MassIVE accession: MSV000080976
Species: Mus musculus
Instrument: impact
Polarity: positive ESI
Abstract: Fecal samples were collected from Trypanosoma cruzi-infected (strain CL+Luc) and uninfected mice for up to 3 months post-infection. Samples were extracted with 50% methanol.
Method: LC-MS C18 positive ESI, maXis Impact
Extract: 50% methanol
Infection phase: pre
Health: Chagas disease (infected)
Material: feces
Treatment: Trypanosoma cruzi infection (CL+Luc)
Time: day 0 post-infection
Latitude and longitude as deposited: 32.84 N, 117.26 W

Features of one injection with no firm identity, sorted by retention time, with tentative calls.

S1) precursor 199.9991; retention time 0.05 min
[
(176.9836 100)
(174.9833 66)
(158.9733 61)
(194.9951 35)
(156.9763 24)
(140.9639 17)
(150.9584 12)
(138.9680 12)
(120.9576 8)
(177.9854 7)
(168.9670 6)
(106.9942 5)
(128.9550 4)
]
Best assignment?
Reads as inorganic or metal-containing ion. (p = 0.80)

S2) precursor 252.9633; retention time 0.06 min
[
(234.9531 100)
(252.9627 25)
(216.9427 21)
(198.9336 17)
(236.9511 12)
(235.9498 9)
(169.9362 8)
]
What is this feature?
Reads as inorganic or metal-containing ion. (p = 0.80)

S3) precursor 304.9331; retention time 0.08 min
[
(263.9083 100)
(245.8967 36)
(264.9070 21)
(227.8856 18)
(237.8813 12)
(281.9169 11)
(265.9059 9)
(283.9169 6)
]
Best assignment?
Reads as inorganic or metal-containing ion. (p = 0.80)

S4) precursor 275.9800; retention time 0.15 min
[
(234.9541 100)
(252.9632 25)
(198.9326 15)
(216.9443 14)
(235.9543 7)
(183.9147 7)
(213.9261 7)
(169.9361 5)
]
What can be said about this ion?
Reads as inorganic or metal-containing ion. (p = 0.80)

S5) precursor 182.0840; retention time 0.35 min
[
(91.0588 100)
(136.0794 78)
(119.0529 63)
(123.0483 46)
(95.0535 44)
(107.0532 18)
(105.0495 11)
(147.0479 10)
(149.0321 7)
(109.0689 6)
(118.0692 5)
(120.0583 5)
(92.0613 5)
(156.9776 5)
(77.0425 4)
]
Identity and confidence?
Neutral losses: CH2O2 to 136.0794, C2H5NO2 to 107.0532. Ranked ion formulas (unconfirmed): C6H16NO3S+ 0.63. If right, neutral C6H15NO3S, [M+H]+. Under C6H16NO3S+: fragments: 147.0479 C6H11O2S+, 136.0794 C5H14NOS+, 123.0483 C4H11O2S+, 119.0529 C5H11OS+, 118.0692 C5H12NS+, 107.0532 C4H11OS+, 91.0588 C4H11S+, 77.0425 C3H9S+. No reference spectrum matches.

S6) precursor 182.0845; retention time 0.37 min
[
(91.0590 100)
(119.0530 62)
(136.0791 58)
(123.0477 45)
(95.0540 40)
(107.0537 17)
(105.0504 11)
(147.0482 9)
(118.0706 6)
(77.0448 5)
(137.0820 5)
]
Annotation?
Neutral losses: CH2O2 to 136.0791, C2H5NO2 to 107.0537. Ranked ion formulas (unconfirmed): C6H16NO3S+ 0.87. If right, neutral C6H15NO3S, [M+H]+. Under C6H16NO3S+: fragments: 147.0482 C6H11O2S+, 136.0791 C5H14NOS+, 123.0477 C4H11O2S+, 119.0530 C5H11OS+, 107.0537 C4H11OS+, 91.0590 C4H11S+. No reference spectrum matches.

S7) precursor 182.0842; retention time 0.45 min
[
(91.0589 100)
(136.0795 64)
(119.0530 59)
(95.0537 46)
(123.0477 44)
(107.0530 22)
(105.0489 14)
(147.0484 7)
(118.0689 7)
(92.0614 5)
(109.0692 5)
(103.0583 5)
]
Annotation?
Neutral losses: CH2O2 to 136.0795, C2H5NO2 to 107.0530. Ranked ion formulas (unconfirmed): C6H16NO3S+ 0.63. If right, neutral C6H15NO3S, [M+H]+. Under C6H16NO3S+: fragments: 147.0484 C6H11O2S+, 136.0795 C5H14NOS+, 123.0477 C4H11O2S+, 119.0530 C5H11OS+, 118.0689 C5H12NS+, 107.0530 C4H11OS+, 103.0583 C5H11S+, 91.0589 C4H11S+. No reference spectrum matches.

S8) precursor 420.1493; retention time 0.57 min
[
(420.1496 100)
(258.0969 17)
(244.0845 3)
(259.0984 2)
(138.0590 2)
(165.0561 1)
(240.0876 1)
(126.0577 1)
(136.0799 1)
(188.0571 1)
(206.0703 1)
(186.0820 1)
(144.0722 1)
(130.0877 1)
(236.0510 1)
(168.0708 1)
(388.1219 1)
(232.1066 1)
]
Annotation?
Tentative composition C15H27NNaO11+. A better scan would help confirm this. (p = 0.82).
Peak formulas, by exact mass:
  130.0877: C6H12NO2+
  165.0561: C9H9O3+
  188.0571: C7H10NO5+
  240.0876: C9H15NNaO5+
  244.0845: C10H14NO6+
  258.0969: C9H17NNaO6+
  388.1219: C14H23NNaO10+ (loss of CH4O)
  420.1496: precursor
Candidates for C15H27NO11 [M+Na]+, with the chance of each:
  beta-Galp-(1->4)-GlcpNAc-OMe, COC1OC(CO)C(OC2OC(CO)C(O)C(O)C2O)C(O)C1NC(C)=O (0.09)
  COCC1OC(O)C(NC(C)=O)C(OC2OC(CO)C(O)C(O)C2O)C1O (0.07)
  COC1OC(CO)C(O)C(OC2OC(CO)C(O)C(O)C2O)C1NC(C)=O (0.04)
  COC1OC(COC2OC(CO)C(O)C(O)C2O)C(O)C(O)C1NC(C)=O (0.04)
  COC1OC(CNC(C)=O)C(OC2OC(CO)C(O)C(O)C2O)C(O)C1O (0.03)
  none of these (0.73)

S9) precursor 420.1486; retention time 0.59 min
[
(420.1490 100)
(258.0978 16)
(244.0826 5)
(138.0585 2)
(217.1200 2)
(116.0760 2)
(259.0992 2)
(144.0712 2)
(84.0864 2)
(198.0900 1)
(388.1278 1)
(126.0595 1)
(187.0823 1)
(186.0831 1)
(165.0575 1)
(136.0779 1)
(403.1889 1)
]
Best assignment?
Tentative composition C15H27NNaO11+. A better scan would help confirm this. (p = 0.84).
Peak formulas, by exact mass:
  258.0978: C9H17NNaO6+
  420.1490: precursor
Candidates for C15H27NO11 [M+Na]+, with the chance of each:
  beta-Galp-(1->4)-GlcpNAc-OMe, COC1OC(CO)C(OC2OC(CO)C(O)C(O)C2O)C(O)C1NC(C)=O (0.09)
  COCC1OC(O)C(NC(C)=O)C(OC2OC(CO)C(O)C(O)C2O)C1O (0.07)
  COC1OC(CO)C(O)C(OC2OC(CO)C(O)C(O)C2O)C1NC(C)=O (0.04)
  COC1OC(COC2OC(CO)C(O)C(O)C2O)C(O)C(O)C1NC(C)=O (0.04)
  COC1OC(CNC(C)=O)C(OC2OC(CO)C(O)C(O)C2O)C(O)C1O (0.03)
  none of these (0.73)

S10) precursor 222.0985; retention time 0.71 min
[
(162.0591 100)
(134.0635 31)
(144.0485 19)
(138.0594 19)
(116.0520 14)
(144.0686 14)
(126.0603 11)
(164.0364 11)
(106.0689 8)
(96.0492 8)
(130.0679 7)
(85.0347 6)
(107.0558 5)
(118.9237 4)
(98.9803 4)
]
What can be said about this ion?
Tentative composition C8H16NO6+. The call may need more than this one scan. Much of the strong signal is not assigned to this ion.

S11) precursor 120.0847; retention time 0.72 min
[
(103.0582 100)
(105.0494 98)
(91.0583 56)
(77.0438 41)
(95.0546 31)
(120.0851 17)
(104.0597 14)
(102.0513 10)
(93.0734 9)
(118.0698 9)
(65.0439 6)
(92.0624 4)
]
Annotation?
Tentative composition C5H14NS+. The call may need more than this one scan. Much of the strong signal is not assigned to this ion.

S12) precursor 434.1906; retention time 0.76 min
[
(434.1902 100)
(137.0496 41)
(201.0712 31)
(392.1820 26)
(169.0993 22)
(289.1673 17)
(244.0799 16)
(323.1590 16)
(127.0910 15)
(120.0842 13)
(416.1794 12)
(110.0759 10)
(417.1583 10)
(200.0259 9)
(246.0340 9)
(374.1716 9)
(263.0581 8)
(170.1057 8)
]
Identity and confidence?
Tentative composition C25H28N3O2S+. (p = 0.52).
Peak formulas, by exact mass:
  120.0842: C5H14NS+
  169.0993: C8H13N2O2+
  244.0799: C14H14NOS+
  246.0340: C11H8N3O2S+
  323.1590: C20H23N2S+
  374.1716: C23H24N3S+ (loss of C2H4O2)
  392.1820: C23H26N3OS+ (loss of C2H2O)
  434.1902: precursor

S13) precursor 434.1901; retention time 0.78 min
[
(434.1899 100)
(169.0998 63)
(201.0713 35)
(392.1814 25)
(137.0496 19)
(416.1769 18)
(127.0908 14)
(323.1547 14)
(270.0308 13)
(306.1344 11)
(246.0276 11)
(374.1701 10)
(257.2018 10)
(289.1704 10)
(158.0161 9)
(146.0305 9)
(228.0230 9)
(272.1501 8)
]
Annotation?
C17H32N5O4S2+; most likely C17H31N5O4S2 as [M+H]+. No structure assigned. A better scan would help confirm this. (p = 0.79).
Peak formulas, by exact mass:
  246.0276: C9H12NO3S2+
  272.1501: C11H20N4O4+•
  289.1704: C12H25N4O2S+
  323.1547: C15H23N4O2S+
  374.1701: C15H28N5O2S2+ (loss of C2H4O2)
  392.1814: C15H30N5O3S2+ (loss of C2H2O)
  434.1899: precursor

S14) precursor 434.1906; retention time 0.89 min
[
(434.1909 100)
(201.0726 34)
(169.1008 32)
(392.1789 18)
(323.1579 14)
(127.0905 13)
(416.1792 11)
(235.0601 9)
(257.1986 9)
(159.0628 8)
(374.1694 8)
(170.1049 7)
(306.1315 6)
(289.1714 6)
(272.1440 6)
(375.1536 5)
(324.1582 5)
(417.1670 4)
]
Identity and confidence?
C17H32N5O4S2+; most likely C17H31N5O4S2 as [M+H]+. No structure assigned. (p = 0.83).
Peak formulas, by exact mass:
  257.1986: C12H25N4O2+
  272.1440: C12H22N3O2S+
  289.1714: C12H25N4O2S+
  324.1582: C16H26N3S2+
  374.1694: C15H28N5O2S2+ (loss of C2H4O2)
  375.1536: C15H27N4O3S2+ (loss of C2H5NO)
  392.1789: C15H30N5O3S2+ (loss of C2H2O)
  416.1792: C17H30N5O3S2+ (loss of H2O)
  417.1670: C17H29N4O4S2+ (loss of NH3)
  434.1909: precursor

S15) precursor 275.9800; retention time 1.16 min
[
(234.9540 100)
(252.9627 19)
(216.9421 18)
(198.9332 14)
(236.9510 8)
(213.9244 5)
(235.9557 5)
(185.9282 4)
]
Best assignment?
Reads as inorganic or metal-containing ion. (p = 0.80)

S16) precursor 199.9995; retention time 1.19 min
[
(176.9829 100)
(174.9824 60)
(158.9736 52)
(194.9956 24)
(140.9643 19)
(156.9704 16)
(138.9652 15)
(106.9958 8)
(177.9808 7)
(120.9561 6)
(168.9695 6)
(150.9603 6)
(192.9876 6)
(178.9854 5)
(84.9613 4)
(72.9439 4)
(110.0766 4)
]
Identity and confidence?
Reads as inorganic or metal-containing ion. (p = 0.80)

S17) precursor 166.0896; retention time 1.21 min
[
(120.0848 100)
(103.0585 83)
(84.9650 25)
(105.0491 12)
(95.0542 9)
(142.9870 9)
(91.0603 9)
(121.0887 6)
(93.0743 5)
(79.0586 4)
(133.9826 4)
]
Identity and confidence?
Neutral losses: CH2O2 to 120.0848. Ranked ion formulas (unconfirmed): C6H16NO2S+ 0.43. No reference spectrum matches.

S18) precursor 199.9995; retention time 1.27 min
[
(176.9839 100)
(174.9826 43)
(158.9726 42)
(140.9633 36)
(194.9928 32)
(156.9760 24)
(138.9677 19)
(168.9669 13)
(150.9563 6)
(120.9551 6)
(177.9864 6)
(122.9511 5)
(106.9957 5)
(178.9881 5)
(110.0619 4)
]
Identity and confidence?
Reads as inorganic or metal-containing ion. (p = 0.80)

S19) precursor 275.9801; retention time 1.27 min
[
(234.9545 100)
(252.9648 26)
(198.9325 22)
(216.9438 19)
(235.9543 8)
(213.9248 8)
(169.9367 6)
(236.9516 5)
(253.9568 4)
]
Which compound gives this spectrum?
Reads as inorganic or metal-containing ion. (p = 0.80)

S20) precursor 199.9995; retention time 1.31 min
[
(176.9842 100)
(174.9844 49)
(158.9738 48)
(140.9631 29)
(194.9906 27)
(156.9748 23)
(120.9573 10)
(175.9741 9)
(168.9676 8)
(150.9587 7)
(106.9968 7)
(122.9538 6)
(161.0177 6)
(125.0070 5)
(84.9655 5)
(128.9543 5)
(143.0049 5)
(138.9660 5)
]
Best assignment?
Reads as inorganic or metal-containing ion. (p = 0.80)

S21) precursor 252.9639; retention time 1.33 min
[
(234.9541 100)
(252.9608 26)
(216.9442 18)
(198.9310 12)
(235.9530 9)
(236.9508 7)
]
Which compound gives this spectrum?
Reads as inorganic or metal-containing ion. (p = 0.80)

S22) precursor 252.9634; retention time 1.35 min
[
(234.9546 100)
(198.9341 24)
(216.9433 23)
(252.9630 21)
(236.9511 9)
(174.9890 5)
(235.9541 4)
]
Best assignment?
Reads as inorganic or metal-containing ion. (p = 0.80)

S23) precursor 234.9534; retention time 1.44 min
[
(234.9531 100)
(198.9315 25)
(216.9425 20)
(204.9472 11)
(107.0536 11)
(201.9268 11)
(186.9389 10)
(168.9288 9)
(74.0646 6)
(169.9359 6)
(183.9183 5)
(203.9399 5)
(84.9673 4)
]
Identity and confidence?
Reads as inorganic or metal-containing ion. (p = 0.80)

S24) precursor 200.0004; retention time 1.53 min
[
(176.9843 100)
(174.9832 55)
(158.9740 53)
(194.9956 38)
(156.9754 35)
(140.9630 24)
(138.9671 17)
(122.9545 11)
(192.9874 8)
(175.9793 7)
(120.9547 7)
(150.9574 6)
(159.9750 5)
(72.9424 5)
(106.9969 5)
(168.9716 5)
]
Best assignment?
Reads as inorganic or metal-containing ion. (p = 0.80)

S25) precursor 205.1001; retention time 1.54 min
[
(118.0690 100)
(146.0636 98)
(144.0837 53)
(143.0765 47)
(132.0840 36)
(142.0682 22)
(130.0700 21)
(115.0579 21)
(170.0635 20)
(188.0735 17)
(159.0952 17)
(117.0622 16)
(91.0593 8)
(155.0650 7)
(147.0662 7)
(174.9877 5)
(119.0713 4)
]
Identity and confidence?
C11H13N2O2+; most likely C11H12N2O2 as [M+H]+. No structure assigned. Much of the strong signal is not assigned to this ion.
